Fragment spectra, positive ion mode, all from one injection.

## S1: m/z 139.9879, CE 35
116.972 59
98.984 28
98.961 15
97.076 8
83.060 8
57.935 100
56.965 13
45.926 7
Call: Reads as inorganic or metal-containing ion. (p = 0.80) The spectrum may be mixed. Observed at 717 s.

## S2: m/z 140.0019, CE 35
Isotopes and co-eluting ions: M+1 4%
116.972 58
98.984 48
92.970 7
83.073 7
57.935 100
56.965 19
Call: Reads as inorganic or metal-containing ion. (p = 0.80). Observed at 715 s.

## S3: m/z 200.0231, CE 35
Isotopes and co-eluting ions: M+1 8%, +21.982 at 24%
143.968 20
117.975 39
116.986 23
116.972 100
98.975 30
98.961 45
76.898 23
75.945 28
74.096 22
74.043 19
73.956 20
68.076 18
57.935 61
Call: Reads as inorganic or metal-containing ion. (p = 0.80). Observed at 720 s.

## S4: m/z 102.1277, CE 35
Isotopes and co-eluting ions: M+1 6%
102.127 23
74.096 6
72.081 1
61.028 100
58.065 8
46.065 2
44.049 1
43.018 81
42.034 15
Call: Composition C6H16N+; not identified further. Some main peaks are unassigned, so the spectrum may be mixed. Observed at 718 s.

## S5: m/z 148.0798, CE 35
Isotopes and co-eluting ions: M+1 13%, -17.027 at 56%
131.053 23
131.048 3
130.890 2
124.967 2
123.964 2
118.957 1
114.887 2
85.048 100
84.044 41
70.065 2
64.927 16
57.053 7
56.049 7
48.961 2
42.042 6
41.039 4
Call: Composition C5H11N2O3+; not identified further. What was isolated is the M+1 isotope of that ion. Observed at 715 s.

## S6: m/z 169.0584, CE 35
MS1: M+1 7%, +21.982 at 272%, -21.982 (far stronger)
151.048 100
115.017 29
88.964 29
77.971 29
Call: Ion formula probably C5H10N2NaO3+. (p = 0.51). Observed at 715 s.
Possible structures for C5H10N2O3 [M+Na]+ (probability): Glutamine, NC(=O)CCC(N)C(=O)O, p=27%; none of these, p=73%
Peaks: 151.048 C5H8N2NaO2+

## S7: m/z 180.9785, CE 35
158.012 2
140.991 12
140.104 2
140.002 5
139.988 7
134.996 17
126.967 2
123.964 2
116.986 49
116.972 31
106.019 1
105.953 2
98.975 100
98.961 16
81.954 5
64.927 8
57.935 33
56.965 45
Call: Reads as inorganic or metal-containing ion. (p = 0.80) The spectrum may be mixed. Observed at 714 s.

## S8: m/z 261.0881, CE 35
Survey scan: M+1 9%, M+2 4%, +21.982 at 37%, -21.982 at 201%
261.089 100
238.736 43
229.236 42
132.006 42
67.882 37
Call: Composition C8H18N2NaO4S+; not identified further. Another ion of the same compound would help confirm this. Observed at 720 s.

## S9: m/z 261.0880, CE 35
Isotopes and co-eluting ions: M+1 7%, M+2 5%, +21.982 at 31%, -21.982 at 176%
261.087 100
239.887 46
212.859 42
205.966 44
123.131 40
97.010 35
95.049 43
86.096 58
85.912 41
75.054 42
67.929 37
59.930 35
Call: Composition C8H18N2NaO4S+; not identified further. Another ion of the same compound would help confirm this. Some main peaks are unassigned, so the spectrum may be mixed. Observed at 714 s.

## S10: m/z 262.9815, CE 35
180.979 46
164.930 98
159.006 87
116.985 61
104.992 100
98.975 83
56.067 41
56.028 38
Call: Reads as inorganic or metal-containing ion. (p = 0.80). Observed at 715 s.

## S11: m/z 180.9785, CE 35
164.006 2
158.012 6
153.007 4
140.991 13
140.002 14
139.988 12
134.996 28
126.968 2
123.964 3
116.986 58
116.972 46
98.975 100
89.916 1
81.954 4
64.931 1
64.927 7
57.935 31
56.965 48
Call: Reads as inorganic or metal-containing ion. (p = 0.80) The spectrum may be mixed. Observed at 719 s.

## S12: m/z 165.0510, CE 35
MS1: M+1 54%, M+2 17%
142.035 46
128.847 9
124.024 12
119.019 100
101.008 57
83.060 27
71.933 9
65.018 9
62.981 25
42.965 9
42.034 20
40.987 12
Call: Reads as magnesium adduct ion (MgC6H9N2O2+). (p = 0.65). Observed at 714 s.

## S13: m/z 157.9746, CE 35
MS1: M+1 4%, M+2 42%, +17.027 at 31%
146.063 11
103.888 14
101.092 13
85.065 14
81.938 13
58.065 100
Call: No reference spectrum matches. No confident formula. Observed at 718 s.

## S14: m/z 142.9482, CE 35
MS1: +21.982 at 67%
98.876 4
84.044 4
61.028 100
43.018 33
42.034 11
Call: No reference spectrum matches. No confident formula. Observed at 717 s.

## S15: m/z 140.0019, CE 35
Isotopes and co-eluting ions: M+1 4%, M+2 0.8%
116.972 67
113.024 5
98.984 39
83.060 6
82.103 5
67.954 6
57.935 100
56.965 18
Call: Reads as inorganic or metal-containing ion. (p = 0.80). Observed at 720 s.

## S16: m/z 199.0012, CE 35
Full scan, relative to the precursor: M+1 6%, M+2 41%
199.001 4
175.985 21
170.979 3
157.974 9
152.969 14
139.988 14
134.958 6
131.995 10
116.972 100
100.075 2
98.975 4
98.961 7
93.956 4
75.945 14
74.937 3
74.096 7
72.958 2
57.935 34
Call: Reads as inorganic or metal-containing ion. (p = 0.80). Observed at 717 s.

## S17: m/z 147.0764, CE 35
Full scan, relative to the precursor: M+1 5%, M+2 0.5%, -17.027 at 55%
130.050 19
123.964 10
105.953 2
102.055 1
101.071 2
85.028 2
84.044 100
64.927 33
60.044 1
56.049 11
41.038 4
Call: Likely Glutamine, NC(=O)CCC(N)C(=O)O (C5H10N2O3, [M+H]+). Class: Carboxylic acids and derivatives. (p = 0.90). Observed at 717 s.
Possible structures for C5H10N2O3 [M+H]+ (probability): Glutamine, NC(=O)CCC(N)C(=O)O, p=90%; none of these, p=10%
Peaks: 130.050 C5H8NO3+; 84.044 C4H6NO+; 56.049 C3H6N+; 41.038 C3H5+

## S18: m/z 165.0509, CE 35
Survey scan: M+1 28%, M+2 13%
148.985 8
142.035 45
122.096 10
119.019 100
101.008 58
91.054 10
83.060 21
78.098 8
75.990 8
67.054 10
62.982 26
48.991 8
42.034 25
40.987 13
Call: Reads as magnesium adduct ion (MgC6H9N2O2+). (p = 0.65). Observed at 719 s.

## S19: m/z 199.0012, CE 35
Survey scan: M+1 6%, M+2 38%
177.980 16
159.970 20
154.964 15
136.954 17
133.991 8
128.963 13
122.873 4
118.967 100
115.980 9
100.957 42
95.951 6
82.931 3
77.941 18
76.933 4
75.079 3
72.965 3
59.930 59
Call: Reads as inorganic or metal-containing ion. (p = 0.80). Observed at 718 s.

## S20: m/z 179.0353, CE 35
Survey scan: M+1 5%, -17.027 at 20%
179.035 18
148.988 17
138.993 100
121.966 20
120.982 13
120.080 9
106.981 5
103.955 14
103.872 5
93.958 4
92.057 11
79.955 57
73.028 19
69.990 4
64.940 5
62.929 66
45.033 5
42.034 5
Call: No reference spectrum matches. No confident formula. Small ions: 73.028 C3H5O2+, 45.033 C2H5O+. Observed at 718 s.

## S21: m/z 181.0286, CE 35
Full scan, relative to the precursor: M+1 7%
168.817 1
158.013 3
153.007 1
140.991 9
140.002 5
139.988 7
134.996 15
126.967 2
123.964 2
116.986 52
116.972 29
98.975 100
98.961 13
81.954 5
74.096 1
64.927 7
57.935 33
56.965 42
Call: Reads as inorganic or metal-containing ion. (p = 0.80). Observed at 716 s.

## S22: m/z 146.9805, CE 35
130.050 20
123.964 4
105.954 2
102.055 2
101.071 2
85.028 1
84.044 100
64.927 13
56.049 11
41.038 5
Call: Reads as inorganic or metal-containing ion. A better scan would help confirm this. (p = 0.78) The spectrum may be mixed. Observed at 716 s.

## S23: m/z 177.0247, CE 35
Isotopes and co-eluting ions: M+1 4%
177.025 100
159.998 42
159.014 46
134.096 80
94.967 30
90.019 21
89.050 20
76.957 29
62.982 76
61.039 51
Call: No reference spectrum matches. No confident formula. Precursor loses NH3 to 159.998, H2O to 159.014. Observed at 718 s.

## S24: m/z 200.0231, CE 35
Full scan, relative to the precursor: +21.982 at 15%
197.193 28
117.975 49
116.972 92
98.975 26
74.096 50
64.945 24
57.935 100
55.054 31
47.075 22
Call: Reads as inorganic or metal-containing ion. (p = 0.80). Observed at 715 s.

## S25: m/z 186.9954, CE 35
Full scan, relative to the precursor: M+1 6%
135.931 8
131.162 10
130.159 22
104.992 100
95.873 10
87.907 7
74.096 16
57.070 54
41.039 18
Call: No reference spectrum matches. No confident formula. Observed at 718 s.

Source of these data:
Organism: Homo sapiens
Mass spectrometer: Thermo Orbitrap Fusion Lumos Tribrid
Method: HILIC positive mode
Health: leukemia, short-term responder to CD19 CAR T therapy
Treatment: untreated control
Material: CAR-T cells
Sample: outcome: Short term responders
Dataset: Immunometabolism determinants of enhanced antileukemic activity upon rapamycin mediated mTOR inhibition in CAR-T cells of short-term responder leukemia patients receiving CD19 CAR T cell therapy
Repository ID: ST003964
